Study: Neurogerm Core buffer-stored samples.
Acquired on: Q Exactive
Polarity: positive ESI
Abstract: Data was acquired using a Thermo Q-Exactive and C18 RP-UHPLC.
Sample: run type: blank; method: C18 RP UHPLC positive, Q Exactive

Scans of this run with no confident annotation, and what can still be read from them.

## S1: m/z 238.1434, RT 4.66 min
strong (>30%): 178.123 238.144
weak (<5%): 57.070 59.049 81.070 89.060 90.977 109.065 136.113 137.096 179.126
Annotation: C13H20NO3+; most likely C13H19NO3 as [M+H]+. No structure assigned. Confidence 0.77.
Assigned peaks: 178.123 C11H16NO+ (loss of C2H4O2); 238.144 C13H20NO3+ (precursor)

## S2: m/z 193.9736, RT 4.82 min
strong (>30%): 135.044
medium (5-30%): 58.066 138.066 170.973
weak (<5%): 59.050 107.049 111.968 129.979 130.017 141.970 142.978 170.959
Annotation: No confident match or formula.

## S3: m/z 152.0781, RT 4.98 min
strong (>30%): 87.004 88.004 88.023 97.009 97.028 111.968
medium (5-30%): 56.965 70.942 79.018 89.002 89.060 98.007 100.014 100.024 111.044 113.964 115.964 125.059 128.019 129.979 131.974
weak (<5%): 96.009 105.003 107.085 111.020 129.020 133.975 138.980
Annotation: Not annotated.

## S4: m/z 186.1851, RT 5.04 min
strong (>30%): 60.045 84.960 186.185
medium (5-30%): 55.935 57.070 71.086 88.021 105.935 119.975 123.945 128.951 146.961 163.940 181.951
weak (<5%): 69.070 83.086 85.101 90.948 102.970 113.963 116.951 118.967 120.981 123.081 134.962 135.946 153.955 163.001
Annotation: C11H24NO+; most likely C11H23NO as [M+H]+. No structure assigned. Some main peaks are unassigned, so the spectrum may be mixed.

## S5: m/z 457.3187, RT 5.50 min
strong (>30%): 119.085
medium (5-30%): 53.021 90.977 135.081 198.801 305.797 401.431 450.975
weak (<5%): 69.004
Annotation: C26H46KN2O2+; most likely C26H46N2O2 as [M+K]+. No structure assigned. This ion alone may not settle the call. Confidence 0.78.
Assigned peaks: 119.085 C9H11+; 135.081 C9H11O+

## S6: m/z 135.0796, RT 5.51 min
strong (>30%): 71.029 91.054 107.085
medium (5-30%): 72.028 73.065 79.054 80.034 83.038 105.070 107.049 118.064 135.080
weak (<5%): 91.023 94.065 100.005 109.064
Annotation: Composition C9H11O+; not identified further.

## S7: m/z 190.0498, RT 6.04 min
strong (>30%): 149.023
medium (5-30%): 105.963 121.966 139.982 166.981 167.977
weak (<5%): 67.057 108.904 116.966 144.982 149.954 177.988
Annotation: Ion formula probably C10H8NO3+. This ion alone may not settle the call. Confidence 0.85.
Assigned peaks: 149.023 C8H5O3+ (loss of C2H3N)

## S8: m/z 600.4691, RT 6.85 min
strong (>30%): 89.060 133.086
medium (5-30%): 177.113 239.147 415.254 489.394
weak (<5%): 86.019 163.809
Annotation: [M+NH4]+ of C30H62O10; probably Polidocanol, CCCCCCCCCCCCOCCOCCOCCOCCOCCOCCOCCOCCOCCO or a near isomer. Confidence 0.71.
Assigned peaks: 89.060 C4H9O2+; 133.086 C6H13O3+; 177.113 C8H17O4+; 415.254 C18H39O10+ (loss of C12H27N)
Possible structures for C30H62O10 [M+NH4]+ (probability): Polidocanol, CCCCCCCCCCCCOCCOCCOCCOCCOCCOCCOCCOCCOCCO (0.71); other (0.29)

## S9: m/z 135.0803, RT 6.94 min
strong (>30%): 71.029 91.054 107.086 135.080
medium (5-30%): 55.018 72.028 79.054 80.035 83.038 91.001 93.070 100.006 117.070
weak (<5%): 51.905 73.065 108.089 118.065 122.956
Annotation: Composition C9H11O+; not identified further.

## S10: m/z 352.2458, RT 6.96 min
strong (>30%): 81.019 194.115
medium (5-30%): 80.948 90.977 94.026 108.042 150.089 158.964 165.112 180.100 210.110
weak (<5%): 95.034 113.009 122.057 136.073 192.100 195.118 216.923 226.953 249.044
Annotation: C18H35NNaO4+; most likely C18H35NO4 as [M+Na]+. No structure assigned. Confidence 0.77.
Assigned peaks: 81.019 CH5O4+; 94.026 C3H5NNaO+; 108.042 C4H7NNaO+; 136.073 C6H11NNaO+; 150.089 C7H13NNaO+; 165.112 C7H17O4+ (loss of C11H18NNa); 180.100 C8H15NNaO2+ (loss of C10H20O2); 194.115 C9H17NNaO2+ (loss of C9H18O2); 210.110 C9H17NNaO3+ (loss of C9H18O)
Possible structures for C18H35NO4 [M+Na]+ (probability): CCCCCCCCC1OOC(CCCCCCCC(N)=O)O1 (in silico) (0.19); other (0.81)

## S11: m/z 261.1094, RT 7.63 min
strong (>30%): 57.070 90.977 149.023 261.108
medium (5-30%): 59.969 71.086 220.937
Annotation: Unknown.

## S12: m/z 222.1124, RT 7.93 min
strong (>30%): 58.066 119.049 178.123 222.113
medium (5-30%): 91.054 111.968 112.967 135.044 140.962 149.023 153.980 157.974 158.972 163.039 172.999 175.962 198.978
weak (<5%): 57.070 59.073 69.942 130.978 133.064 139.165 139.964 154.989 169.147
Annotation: C12H16NO3+; most likely C12H15NO3 as [M+H]+. No structure assigned. Confidence 0.83.
Assigned peaks: 57.070 C4H9+ (loss of C8H7NO3); 58.066 C3H8N+ (loss of C9H8O3); 91.054 C7H7+ (loss of C5H9NO3); 119.049 C8H7O+ (loss of C4H9NO2); 133.064 C9H9O+ (loss of C3H7NO2); 135.044 C8H7O2+ (loss of C4H9NO); 149.023 C8H5O3+ (loss of C4H11N); 163.039 C9H7O3+ (loss of C3H9N); 178.123 C11H16NO+ (loss of CO2); 222.113 C12H16NO3+ (precursor)

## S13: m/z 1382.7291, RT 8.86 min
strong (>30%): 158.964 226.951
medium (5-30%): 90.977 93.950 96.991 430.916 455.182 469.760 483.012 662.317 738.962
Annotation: Likely salt cluster ion: C20O20F30Na11+. Confidence 0.59.
